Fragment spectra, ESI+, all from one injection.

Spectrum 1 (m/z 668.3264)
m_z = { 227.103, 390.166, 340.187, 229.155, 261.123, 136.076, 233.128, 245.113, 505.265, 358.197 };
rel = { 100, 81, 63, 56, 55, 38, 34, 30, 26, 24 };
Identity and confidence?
Small ions: 136.076 C8H10NO+. RT 222 s.

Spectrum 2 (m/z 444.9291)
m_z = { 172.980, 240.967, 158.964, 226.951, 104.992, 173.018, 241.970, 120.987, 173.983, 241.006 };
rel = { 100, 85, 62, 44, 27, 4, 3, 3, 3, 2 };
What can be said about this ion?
Likely inorganic or metal-containing ion. Estimated probability 0.80. RT 646 s.

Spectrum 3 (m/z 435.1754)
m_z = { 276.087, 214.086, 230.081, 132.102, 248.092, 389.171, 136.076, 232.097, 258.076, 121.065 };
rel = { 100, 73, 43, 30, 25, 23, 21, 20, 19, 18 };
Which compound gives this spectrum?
Likely formula C21H26N2O8 ([M+H]+, ion C21H27N2O8+). Estimated probability 0.87. RT 236 s.
Annotated peaks: m/z 121.065 C8H9O+ | m/z 132.102 C6H14NO2+ | m/z 136.076 C8H10NO+ | m/z 214.086 C13H12NO2+ | m/z 230.081 C13H12NO3+ | m/z 232.097 C13H14NO3+ | m/z 248.092 C13H14NO4+ (C8H13NO4 lost) | m/z 258.076 C14H12NO4+ (C7H15NO4 lost) | m/z 276.087 C14H14NO5+ (C7H13NO3 lost) | m/z 389.171 C20H25N2O6+ (CH2O2 lost)

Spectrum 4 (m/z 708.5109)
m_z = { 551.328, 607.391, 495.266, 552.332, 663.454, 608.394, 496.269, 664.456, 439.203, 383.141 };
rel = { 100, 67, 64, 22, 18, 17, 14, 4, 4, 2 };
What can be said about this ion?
Mass differences fit C2H7N to 663.454. Candidate ion formulas, none certain: C46H66N3O3+ 0.10. RT 631 s.

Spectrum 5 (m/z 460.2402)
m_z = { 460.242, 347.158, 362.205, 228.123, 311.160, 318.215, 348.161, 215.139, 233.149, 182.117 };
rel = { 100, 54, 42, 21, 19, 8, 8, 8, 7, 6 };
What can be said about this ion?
No annotation. RT 247 s.

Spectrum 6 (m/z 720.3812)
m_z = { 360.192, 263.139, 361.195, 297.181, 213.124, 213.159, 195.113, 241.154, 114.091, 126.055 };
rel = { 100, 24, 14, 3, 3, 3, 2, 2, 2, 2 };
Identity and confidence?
Best ion formula, uncertain: C35H54N5O11+. Estimated probability 0.53. RT 225 s.
Annotated peaks: m/z 263.139 C14H19N2O3+ | m/z 360.192 C19H26N3O4+

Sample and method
Sample origin: Methylibium sp. CF468
Mass spectrometer: Q Exactive
Extract: methanol-water (1:1)
Strain: Methylibium sp. CF468
Method: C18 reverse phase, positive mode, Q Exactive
Material: culture supernatant
Medium: R2A
Dataset: Populus trees 153 microbial isolates
Keywords: Populus tree, Plant-microbiome
